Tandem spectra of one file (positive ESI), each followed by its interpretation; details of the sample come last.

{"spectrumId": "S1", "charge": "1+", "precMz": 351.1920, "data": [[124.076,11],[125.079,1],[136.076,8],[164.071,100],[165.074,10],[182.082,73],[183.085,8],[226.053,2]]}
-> Small ions: 136.076 C8H10NO+, 124.076 C7H10NO+. Ranked ion formulas (unconfirmed): C18H27N2O5+ (75% of fragment height). Elutes at 3.3 min.

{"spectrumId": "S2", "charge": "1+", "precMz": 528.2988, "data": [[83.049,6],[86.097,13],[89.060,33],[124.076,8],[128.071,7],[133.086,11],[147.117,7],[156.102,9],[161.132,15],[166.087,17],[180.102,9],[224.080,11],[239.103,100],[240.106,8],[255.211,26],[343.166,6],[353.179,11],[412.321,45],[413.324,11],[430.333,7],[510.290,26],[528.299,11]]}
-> Ion C27H46NO7S+, likely [M+H]+ of C27H45NO7S; structure open. Elutes at 3.3 min.

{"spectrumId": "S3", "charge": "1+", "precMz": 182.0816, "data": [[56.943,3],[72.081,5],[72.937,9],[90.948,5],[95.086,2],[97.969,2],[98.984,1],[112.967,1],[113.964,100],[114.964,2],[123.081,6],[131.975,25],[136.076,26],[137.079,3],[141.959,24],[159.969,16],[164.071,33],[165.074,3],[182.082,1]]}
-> Tentative composition C9H12NO3+. Much of the strong signal is not assigned to this ion. Elutes at 3.1 min.
